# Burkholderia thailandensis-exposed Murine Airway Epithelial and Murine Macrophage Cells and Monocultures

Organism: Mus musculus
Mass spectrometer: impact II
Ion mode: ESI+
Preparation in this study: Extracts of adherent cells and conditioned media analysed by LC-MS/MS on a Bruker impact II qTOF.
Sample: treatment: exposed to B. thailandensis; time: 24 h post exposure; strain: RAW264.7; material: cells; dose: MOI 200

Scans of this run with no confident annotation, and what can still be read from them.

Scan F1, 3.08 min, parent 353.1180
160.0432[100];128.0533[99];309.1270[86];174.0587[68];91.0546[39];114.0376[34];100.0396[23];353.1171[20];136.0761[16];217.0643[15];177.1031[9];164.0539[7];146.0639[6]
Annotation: [M+H]+ of C16H20N2O5S, probably Benzylpenicilloic acid, CC1(C)SC(C(NC(=O)Cc2ccccc2)C(=O)O)NC1C(=O)O. Estimated probability 0.70.
Peak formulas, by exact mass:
  353.1171: C16H21N2O5S+ (precursor)
  309.1270: C15H21N2O3S+
  217.0643: C8H13N2O3S+
  177.1031: C10H13N2O+
  174.0587: C7H12NO2S+
  164.0539: C9H10NS+
  160.0432: C6H10NO2S+ (piece *C1NC(C(=O)O)C(C)(C)S1)
  146.0639: C6H12NOS+
  136.0761: C8H10NO+ (piece *NC(=O)Cc1ccccc1)
  128.0533: C6H10NS+
  114.0376: C5H8NS+
  100.0396: C4H6NO2+
  91.0546: C7H7+ benzyl/tropylium
Candidates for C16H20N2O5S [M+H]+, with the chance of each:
  Benzylpenicilloic acid, CC1(C)SC(C(NC(=O)Cc2ccccc2)C(=O)O)NC1C(=O)O: 0.70
  CC1(C)C(C(=O)O)N2C(=O)C(NC(=O)Cc3ccccc3)C2[SH]1O: 0.07
  none of these: 0.23

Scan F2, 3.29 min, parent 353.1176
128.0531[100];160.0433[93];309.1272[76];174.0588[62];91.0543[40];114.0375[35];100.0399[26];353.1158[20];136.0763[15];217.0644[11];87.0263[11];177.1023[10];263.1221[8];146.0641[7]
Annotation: [M+H]+ of C16H20N2O5S, probably Benzylpenicilloic acid, CC1(C)SC(C(NC(=O)Cc2ccccc2)C(=O)O)NC1C(=O)O. Estimated probability 0.70.
Peak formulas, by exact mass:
  353.1158: C16H21N2O5S+ (precursor)
  309.1272: C15H21N2O3S+
  263.1221: C14H19N2OS+
  217.0644: C8H13N2O3S+
  177.1023: C10H13N2O+
  174.0588: C7H12NO2S+
  160.0433: C6H10NO2S+ (piece *C1NC(C(=O)O)C(C)(C)S1)
  146.0641: C6H12NOS+
  136.0763: C8H10NO+ (piece *NC(=O)Cc1ccccc1)
  128.0531: C6H10NS+
  114.0375: C5H8NS+
  100.0399: C4H6NO2+
  91.0543: C7H7+ benzyl/tropylium
  87.0263: C4H7S+
Candidates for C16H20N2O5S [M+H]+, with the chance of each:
  Benzylpenicilloic acid, CC1(C)SC(C(NC(=O)Cc2ccccc2)C(=O)O)NC1C(=O)O: 0.70
  CC1(C)C(C(=O)O)N2C(=O)C(NC(=O)Cc3ccccc3)C2[SH]1O: 0.07
  none of these: 0.23

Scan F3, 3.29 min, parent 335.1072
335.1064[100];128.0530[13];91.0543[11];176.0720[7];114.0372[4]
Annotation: Tentatively Penicillin G, CC1(C)SC2C(NC(=O)Cc3ccccc3)C(=O)N2C1C(=O)O or a related isomer (C16H18N2O4S, [M+H]+). Estimated probability 0.58.
Peak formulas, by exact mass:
  335.1064: C16H19N2O4S+ (precursor)
  176.0720: C10H10NO2+
  128.0530: C6H10NS+
  114.0372: C5H8NS+
  91.0543: C7H7+
Candidates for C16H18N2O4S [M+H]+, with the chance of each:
  Penicillin G, CC1(C)SC2C(NC(=O)Cc3ccccc3)C(=O)N2C1C(=O)O: 0.58
  benzylpenillic acid, CC1(C)SC2C(C(=O)O)N=C(Cc3ccccc3)N2C1C(=O)O: 0.14
  CC1(C)SC(C2N=C(Cc3ccccc3)OC2=O)NC1C(=O)O: 0.06
  none of these: 0.22

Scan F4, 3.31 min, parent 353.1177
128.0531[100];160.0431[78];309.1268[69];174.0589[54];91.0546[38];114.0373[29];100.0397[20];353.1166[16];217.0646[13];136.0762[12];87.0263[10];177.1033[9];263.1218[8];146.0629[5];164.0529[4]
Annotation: [M+H]+ of C16H20N2O5S, probably Benzylpenicilloic acid, CC1(C)SC(C(NC(=O)Cc2ccccc2)C(=O)O)NC1C(=O)O. Estimated probability 0.70.
Peak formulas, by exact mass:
  353.1166: C16H21N2O5S+ (precursor)
  309.1268: C15H21N2O3S+
  263.1218: C14H19N2OS+
  217.0646: C8H13N2O3S+
  177.1033: C10H13N2O+
  174.0589: C7H12NO2S+
  164.0529: C9H10NS+
  160.0431: C6H10NO2S+ (piece *C1NC(C(=O)O)C(C)(C)S1)
  146.0629: C6H12NOS+
  136.0762: C8H10NO+ (piece *NC(=O)Cc1ccccc1)
  128.0531: C6H10NS+
  114.0373: C5H8NS+
  100.0397: C4H6NO2+
  91.0546: C7H7+ benzyl/tropylium
  87.0263: C4H7S+
Candidates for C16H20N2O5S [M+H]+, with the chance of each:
  Benzylpenicilloic acid, CC1(C)SC(C(NC(=O)Cc2ccccc2)C(=O)O)NC1C(=O)O: 0.70
  CC1(C)C(C(=O)O)N2C(=O)C(NC(=O)Cc3ccccc3)C2[SH]1O: 0.07
  none of these: 0.23

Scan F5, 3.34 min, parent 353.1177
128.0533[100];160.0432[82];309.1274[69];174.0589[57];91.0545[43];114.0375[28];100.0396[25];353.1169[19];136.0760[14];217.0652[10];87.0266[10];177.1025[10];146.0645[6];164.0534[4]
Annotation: [M+H]+ of C16H20N2O5S, probably Benzylpenicilloic acid, CC1(C)SC(C(NC(=O)Cc2ccccc2)C(=O)O)NC1C(=O)O. Class: Carboxylic acids and derivatives. Estimated probability 0.70.
Peak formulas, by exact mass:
  353.1169: C16H21N2O5S+ (precursor)
  309.1274: C15H21N2O3S+
  217.0652: C8H13N2O3S+
  177.1025: C10H13N2O+
  174.0589: C7H12NO2S+
  164.0534: C9H10NS+
  160.0432: C6H10NO2S+ (piece *C1NC(C(=O)O)C(C)(C)S1)
  146.0645: C6H12NOS+
  136.0760: C8H10NO+ (piece *NC(=O)Cc1ccccc1)
  128.0533: C6H10NS+
  114.0375: C5H8NS+
  100.0396: C4H6NO2+
  91.0545: C7H7+ benzyl/tropylium
  87.0266: C4H7S+
Candidates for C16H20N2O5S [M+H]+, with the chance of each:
  Benzylpenicilloic acid, CC1(C)SC(C(NC(=O)Cc2ccccc2)C(=O)O)NC1C(=O)O: 0.70
  CC1(C)C(C(=O)O)N2C(=O)C(NC(=O)Cc3ccccc3)C2[SH]1O: 0.07
  none of these: 0.23

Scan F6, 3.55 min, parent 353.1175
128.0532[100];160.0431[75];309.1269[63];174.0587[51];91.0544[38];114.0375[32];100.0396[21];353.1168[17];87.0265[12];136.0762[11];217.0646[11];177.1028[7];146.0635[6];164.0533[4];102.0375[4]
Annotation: [M+H]+ of C16H20N2O5S, probably Benzylpenicilloic acid, CC1(C)SC(C(NC(=O)Cc2ccccc2)C(=O)O)NC1C(=O)O. Estimated probability 0.70.
Peak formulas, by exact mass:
  353.1168: C16H21N2O5S+ (precursor)
  309.1269: C15H21N2O3S+
  217.0646: C8H13N2O3S+
  177.1028: C10H13N2O+
  174.0587: C7H12NO2S+
  164.0533: C9H10NS+
  160.0431: C6H10NO2S+ (piece *C1NC(C(=O)O)C(C)(C)S1)
  146.0635: C6H12NOS+
  136.0762: C8H10NO+ (piece *NC(=O)Cc1ccccc1)
  128.0532: C6H10NS+
  114.0375: C5H8NS+
  102.0375: C4H8NS+
  100.0396: C4H6NO2+
  91.0544: C7H7+ benzyl/tropylium
  87.0265: C4H7S+
Candidates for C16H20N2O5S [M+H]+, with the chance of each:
  Benzylpenicilloic acid, CC1(C)SC(C(NC(=O)Cc2ccccc2)C(=O)O)NC1C(=O)O: 0.70
  CC1(C)C(C(=O)O)N2C(=O)C(NC(=O)Cc3ccccc3)C2[SH]1O: 0.07
  none of these: 0.23

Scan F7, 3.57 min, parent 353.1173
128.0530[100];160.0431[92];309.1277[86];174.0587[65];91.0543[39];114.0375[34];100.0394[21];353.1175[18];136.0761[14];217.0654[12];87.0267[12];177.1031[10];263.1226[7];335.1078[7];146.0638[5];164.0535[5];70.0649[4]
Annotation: [M+H]+ of C16H20N2O5S, probably Benzylpenicilloic acid, CC1(C)SC(C(NC(=O)Cc2ccccc2)C(=O)O)NC1C(=O)O. Estimated probability 0.70.
Peak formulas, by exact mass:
  353.1175: C16H21N2O5S+ (precursor)
  335.1078: C16H19N2O4S+
  309.1277: C15H21N2O3S+
  263.1226: C14H19N2OS+
  217.0654: C8H13N2O3S+
  177.1031: C10H13N2O+
  174.0587: C7H12NO2S+
  164.0535: C9H10NS+
  160.0431: C6H10NO2S+ (piece *C1NC(C(=O)O)C(C)(C)S1)
  146.0638: C6H12NOS+
  136.0761: C8H10NO+ (piece *NC(=O)Cc1ccccc1)
  128.0530: C6H10NS+
  114.0375: C5H8NS+
  100.0394: C4H6NO2+
  91.0543: C7H7+ benzyl/tropylium
  87.0267: C4H7S+
  70.0649: C4H8N+
Candidates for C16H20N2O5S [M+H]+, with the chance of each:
  Benzylpenicilloic acid, CC1(C)SC(C(NC(=O)Cc2ccccc2)C(=O)O)NC1C(=O)O: 0.70
  CC1(C)C(C(=O)O)N2C(=O)C(NC(=O)Cc3ccccc3)C2[SH]1O: 0.07
  none of these: 0.23

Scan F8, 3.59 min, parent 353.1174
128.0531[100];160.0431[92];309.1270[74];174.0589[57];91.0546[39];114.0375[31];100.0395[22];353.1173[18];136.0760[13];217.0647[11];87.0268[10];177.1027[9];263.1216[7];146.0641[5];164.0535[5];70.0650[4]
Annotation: [M+H]+ of C16H20N2O5S, probably Benzylpenicilloic acid, CC1(C)SC(C(NC(=O)Cc2ccccc2)C(=O)O)NC1C(=O)O. Estimated probability 0.70.
Peak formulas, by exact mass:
  353.1173: C16H21N2O5S+ (precursor)
  309.1270: C15H21N2O3S+
  263.1216: C14H19N2OS+
  217.0647: C8H13N2O3S+
  177.1027: C10H13N2O+
  174.0589: C7H12NO2S+
  164.0535: C9H10NS+
  160.0431: C6H10NO2S+ (piece *C1NC(C(=O)O)C(C)(C)S1)
  146.0641: C6H12NOS+
  136.0760: C8H10NO+ (piece *NC(=O)Cc1ccccc1)
  128.0531: C6H10NS+
  114.0375: C5H8NS+
  100.0395: C4H6NO2+
  91.0546: C7H7+ benzyl/tropylium
  87.0268: C4H7S+
  70.0650: C4H8N+
Candidates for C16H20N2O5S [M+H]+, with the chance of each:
  Benzylpenicilloic acid, CC1(C)SC(C(NC(=O)Cc2ccccc2)C(=O)O)NC1C(=O)O: 0.70
  CC1(C)C(C(=O)O)N2C(=O)C(NC(=O)Cc3ccccc3)C2[SH]1O: 0.07
  none of these: 0.23
